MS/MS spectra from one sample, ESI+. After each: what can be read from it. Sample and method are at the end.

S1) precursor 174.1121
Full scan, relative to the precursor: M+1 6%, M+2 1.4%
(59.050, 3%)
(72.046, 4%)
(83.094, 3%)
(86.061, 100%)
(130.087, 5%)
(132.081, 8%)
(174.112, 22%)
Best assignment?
Likely formula C8H15NO3 ([M+H]+, ion C8H16NO3+). (p = 0.75). RT 3.5 min. CE 40.
Annotated peaks: 86.061: C4H8NO+ | 130.087: C6H12NO2+ | 174.112: precursor

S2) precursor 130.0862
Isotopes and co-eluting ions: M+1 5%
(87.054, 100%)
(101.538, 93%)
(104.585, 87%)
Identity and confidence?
The ion is C6H12NO2+. This scan alone may not settle the call. Some main peaks are unassigned, so the spectrum may be mixed. RT 3.5 min. CE 40.

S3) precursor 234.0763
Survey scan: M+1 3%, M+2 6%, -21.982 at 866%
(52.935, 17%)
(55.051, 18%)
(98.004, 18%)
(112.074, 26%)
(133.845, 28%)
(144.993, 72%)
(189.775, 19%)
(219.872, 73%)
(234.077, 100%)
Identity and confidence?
Tentative composition C7H17NNaO4S+. This scan alone may not settle the call. RT 3.5 min. CE 40.

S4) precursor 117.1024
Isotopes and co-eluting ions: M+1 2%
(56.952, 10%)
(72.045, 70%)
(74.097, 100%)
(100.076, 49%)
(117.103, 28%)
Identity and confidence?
[M+H]+ of C5H12N2O, probably 1,1-diethylurea, CCN(CC)C(N)=O. Class: Organic carbonic acids and derivatives. (p = 0.75). RT 3.5 min. CE 40.
Annotated peaks: 72.045: C3H6NO+ | 74.097: C4H12N+ | 100.076: C5H10NO+ | 117.103: precursor
Possible structures for C5H12N2O [M+H]+ (probability): 1,1-diethylurea, CCN(CC)C(N)=O (75%) | not listed (25%)

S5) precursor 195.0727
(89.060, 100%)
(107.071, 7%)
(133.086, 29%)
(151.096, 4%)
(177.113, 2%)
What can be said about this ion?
Formula: undetermined. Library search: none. The spectrum may be mixed. RT 3.6 min. CE 40.

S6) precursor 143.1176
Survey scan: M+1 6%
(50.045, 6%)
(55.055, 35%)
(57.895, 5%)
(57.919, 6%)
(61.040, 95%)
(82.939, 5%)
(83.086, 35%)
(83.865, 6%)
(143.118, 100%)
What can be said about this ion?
Likely formula C7H14N2O ([M+H]+, ion C7H15N2O+). (p = 0.87). RT 3.6 min. CE 40.
Annotated peaks: 55.055: C4H7+ | 83.086: C6H11+ | 143.118: precursor
Possible structures for C7H14N2O [M+H]+ (probability): cyclohexylurea, NC(=O)NC1CCCCC1 (23%) | N-cyclohexyl-N-methylnitrous amide, CN(N=O)C1CCCCC1 (5%) | N-(cyclohexylamino)formamide, O=CNNC1CCCCC1 (3%) | not listed (69%)

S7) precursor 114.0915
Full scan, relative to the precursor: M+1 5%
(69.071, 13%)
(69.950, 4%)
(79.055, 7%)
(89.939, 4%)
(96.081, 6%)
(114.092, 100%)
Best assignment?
Likely formula C6H11NO ([M+H]+, ion C6H12NO+). (p = 0.77). RT 3.6 min. CE 40.
Annotated peaks: 69.071: C5H9+ | 79.055: C6H7+ | 96.081: C6H10N+ | 114.092: precursor
Possible structures (probability): Caprolactam, OC1=NCCCCC1 as [M+H]+ (32%) | Cyclohexanone oxime, ON=C1CCCCC1 as [M+H]+ (7%) | Aminocaproic acid, NCCCCCC(=O)O as [M+H-H2O]+ (4%) | not listed (57%)

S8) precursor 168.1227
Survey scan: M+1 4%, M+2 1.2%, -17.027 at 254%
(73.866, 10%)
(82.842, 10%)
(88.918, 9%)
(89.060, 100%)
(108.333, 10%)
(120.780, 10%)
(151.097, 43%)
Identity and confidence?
The ion is C6H18NO4+. (p = 1.00). RT 3.8 min. CE 40.
Annotated peaks: 89.060: C4H9O2+ | 151.097: C6H15O4+
Possible structures for C6H14O4 [M+NH4]+ (probability): Triethylene glycol, OCCOCCOCCO (21%) | not listed (79%)

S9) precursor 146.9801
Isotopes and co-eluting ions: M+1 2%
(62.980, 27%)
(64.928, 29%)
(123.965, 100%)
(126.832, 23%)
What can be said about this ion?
Likely inorganic or metal-containing ion. (p = 0.65). RT 3.8 min. CE 40.

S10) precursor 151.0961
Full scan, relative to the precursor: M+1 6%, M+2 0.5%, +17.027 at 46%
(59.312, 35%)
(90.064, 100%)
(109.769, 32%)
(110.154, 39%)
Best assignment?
The ion is C6H15O4+. This scan alone may not settle the call. Some main peaks are unassigned, so the spectrum may be mixed. RT 3.9 min. CE 40.

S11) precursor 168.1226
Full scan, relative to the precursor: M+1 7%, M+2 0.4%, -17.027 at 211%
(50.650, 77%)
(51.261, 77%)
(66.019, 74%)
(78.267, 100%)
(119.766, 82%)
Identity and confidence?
The ion is C6H18NO4+. This ion alone may not settle the call. Some main peaks are unassigned, so the spectrum may be mixed. RT 4.0 min. CE 40.

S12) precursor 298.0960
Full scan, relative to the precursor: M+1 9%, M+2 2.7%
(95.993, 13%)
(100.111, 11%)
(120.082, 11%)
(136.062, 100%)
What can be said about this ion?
Tentative composition C11H16N5O3S+. (p = 0.54). RT 4.1 min. CE 40.
Annotated peaks: 120.082: C8H10N+ | 136.062: C5H6N5+
Possible structures for C11H15N5O3S [M+H]+ (probability): 5'-methylthioadenosine, CSCC1OC(n2cnc3c(N)ncnc32)C(O)C1O (27%) | not listed (73%)

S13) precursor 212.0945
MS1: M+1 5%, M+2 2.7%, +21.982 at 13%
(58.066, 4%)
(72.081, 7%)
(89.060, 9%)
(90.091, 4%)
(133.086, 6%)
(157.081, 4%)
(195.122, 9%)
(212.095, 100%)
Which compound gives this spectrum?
The ion is C7H18NO4S+. Class: Organic sulfonic acids and derivatives. This scan alone may not settle the call. (p = 0.96). RT 4.1 min. CE 40.
Annotated peaks: 58.066: C3H8N+ | 72.081: C4H10N+ | 89.060: C4H9O2+ | 90.091: C4H12NO+ | 133.086: C6H13O3+ | 212.095: precursor
Possible structures for C7H17NO4S [M+H]+ (probability): C[N+](C)(CCO)CCCS(=O)(=O)[O-] (41%) | not listed (59%)

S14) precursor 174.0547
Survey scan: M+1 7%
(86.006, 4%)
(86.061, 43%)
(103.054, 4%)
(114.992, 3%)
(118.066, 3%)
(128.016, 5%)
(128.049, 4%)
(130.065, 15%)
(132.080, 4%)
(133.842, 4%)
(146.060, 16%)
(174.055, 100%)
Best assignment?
Likely formula C10H7NO2 ([M+H]+, ion C10H8NO2+). RT 4.1 min. CE 40.

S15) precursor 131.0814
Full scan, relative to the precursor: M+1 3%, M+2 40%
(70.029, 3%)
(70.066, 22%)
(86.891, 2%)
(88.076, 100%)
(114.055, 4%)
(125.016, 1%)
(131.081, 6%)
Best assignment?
[M+H]+ of C5H10N2O2, probably morpholine-4-carboxamide, NC(=O)N1CCOCC1. (p = 0.72). RT 4.2 min. CE 40.
Annotated peaks: 70.066: C4H8N+ | 88.076: C4H10NO+ | 131.081: precursor
Possible structures for C5H10N2O2 [M+H]+ (probability): morpholine-4-carboxamide, NC(=O)N1CCOCC1 (72%) | not listed (28%)

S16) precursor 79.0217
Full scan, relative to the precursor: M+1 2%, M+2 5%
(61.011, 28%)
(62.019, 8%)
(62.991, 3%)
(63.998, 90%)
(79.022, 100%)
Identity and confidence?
Tentative composition C2H7OS+. (p = 0.90). RT 4.4 min. CE 40.
Annotated peaks: 61.011: C2H5S+ | 79.022: precursor
Possible structures for C2H6OS [M+H]+ (probability): Dimethyl sulfoxide, C[S+](C)[O-] (41%) | 2-Mercaptoethanol, OCCS (4%) | not listed (55%)

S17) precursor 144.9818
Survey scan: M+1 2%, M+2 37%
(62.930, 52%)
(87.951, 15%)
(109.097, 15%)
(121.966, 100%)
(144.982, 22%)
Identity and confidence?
Likely inorganic or metal-containing ion. (p = 0.65). RT 4.6 min. CE 40.

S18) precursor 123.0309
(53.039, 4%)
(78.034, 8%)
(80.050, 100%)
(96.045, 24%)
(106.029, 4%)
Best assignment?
Formula: undetermined. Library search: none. The spectrum may be mixed. RT 4.6 min. CE 40.

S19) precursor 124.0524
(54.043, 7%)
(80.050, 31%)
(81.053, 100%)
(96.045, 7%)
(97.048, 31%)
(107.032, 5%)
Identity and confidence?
Formula: undetermined. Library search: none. The spectrum may be mixed. RT 4.6 min. CE 40.

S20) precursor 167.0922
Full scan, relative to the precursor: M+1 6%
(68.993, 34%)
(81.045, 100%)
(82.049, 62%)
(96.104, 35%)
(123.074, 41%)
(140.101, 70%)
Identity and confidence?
The ion is C7H11N4O+. This scan alone may not settle the call. Some main peaks are unassigned, so the spectrum may be mixed. RT 4.7 min. CE 40.

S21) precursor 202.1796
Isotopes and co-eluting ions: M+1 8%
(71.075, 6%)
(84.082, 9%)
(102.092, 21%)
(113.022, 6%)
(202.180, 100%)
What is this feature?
Likely formula C11H23NO2 ([M+H]+, ion C11H24NO2+). (p = 0.90). RT 4.8 min. CE 40.
Annotated peaks: 84.082: C5H10N+ | 102.092: C5H12NO+ | 202.180: precursor
Possible structures for C11H23NO2 [M+H]+ (probability): 4-Hydroxy-1-(2-hydroxyethyl)-2,2,6,6-tetramethylpiperidine, CC1(C)CC(O)CC(C)(C)N1CCO (46%) | not listed (54%)

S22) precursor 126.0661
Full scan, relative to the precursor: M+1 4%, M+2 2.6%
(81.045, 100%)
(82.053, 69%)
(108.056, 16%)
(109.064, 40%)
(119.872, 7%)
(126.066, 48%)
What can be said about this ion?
[M+H]+ of C5H7N3O; best candidate, uncertain: (NE)-N-[2-(1H-imidazol-5-yl)ethylidene]hydroxylamine, ON=CCc1cnc[nH]1. (p = 0.56). RT 4.9 min. CE 40.
Annotated peaks: 81.045: C4H5N2+ | 108.056: C5H6N3+ | 109.064: C5H7N3+• | 126.066: precursor
Possible structures for C5H7N3O [M+H]+ (probability): (NE)-N-[2-(1H-imidazol-5-yl)ethylidene]hydroxylamine, ON=CCc1cnc[nH]1 (56%) | not listed (44%)

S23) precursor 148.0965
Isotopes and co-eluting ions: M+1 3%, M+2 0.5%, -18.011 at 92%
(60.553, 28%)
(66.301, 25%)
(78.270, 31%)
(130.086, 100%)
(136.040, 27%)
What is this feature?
The ion is C6H14NO3+. This scan alone may not settle the call. Some main peaks are unassigned, so the spectrum may be mixed. RT 4.9 min. CE 40.

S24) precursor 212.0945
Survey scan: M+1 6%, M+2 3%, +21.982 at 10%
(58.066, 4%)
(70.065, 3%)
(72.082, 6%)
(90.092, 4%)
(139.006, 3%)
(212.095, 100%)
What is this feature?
[M+H]+ of C7H17NO4S; best candidate, uncertain: C[N+](C)(CCO)CCCS(=O)(=O)[O-]. Class: Organic sulfonic acids and derivatives. (p = 0.58). RT 5.4 min. CE 40.
Annotated peaks: 58.066: C3H8N+ | 70.065: C4H8N+ | 72.082: C4H10N+ | 90.092: C4H12NO+ | 139.006: C3H7O4S+ | 212.095: precursor
Possible structures for C7H17NO4S [M+H]+ (probability): C[N+](C)(CCO)CCCS(=O)(=O)[O-] (58%) | 1-[2-(dimethylamino)ethoxy]ethyl methanesulfonate, CC(OCCN(C)C)OS(C)(=O)=O (9%) | not listed (33%)

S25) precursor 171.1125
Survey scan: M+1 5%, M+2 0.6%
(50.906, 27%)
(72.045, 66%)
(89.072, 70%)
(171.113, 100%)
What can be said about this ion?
Likely formula C8H14N2O2 ([M+H]+, ion C8H15N2O2+). (p = 0.74). RT 5.5 min. CE 40.
Annotated peaks: 72.045: C3H6NO+ | 89.072: C3H9N2O+ | 171.113: precursor

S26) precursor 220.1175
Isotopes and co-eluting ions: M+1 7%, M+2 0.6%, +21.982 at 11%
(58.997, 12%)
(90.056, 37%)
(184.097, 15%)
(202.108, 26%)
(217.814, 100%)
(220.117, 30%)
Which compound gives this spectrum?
Likely formula C9H17NO5 ([M+H]+, ion C9H18NO5+). Some main peaks are unassigned, so the spectrum may be mixed. RT 5.8 min. CE 40.

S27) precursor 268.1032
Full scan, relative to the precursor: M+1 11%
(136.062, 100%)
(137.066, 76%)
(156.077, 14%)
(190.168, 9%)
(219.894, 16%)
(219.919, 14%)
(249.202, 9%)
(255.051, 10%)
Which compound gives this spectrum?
Tentatively Adenosine, Nc1ncnc2c1ncn2C1OC(CO)C(O)C1O or a related isomer (C10H13N5O4, [M+H]+). Class: Purine nucleosides. (p = 0.66). RT 5.8 min. CE 40.
Annotated peaks: 136.062: C5H6N5+ | 156.077: C6H10N3O2+
Possible structures for C10H13N5O4 [M+H]+ (probability): Adenosine, Nc1ncnc2c1ncn2C1OC(CO)C(O)C1O (46%) | not listed (54%)

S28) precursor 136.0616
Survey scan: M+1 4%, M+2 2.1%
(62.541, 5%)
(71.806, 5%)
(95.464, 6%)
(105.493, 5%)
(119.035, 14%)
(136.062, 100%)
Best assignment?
The ion is C5H6N5+. This scan alone may not settle the call. RT 5.8 min. CE 40.

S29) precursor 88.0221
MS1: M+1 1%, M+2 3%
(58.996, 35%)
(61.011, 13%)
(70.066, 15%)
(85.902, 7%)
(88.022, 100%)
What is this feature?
Tentative composition C3H6NS+. (p = 0.82). RT 5.8 min. CE 40.
Annotated peaks: 58.996: C2H3S+ | 61.011: C2H5S+ | 88.022: precursor

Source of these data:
Instrument: Thermo Q Exactive Orbitrap
Material: DMEM with 10% fetal bovine serum
Run type: medium control
Sample metadata: chromatography: HILIC; SeQuant ZIC-pHILIC 5um polymer, 150x2.1mm; group: +DON
Project: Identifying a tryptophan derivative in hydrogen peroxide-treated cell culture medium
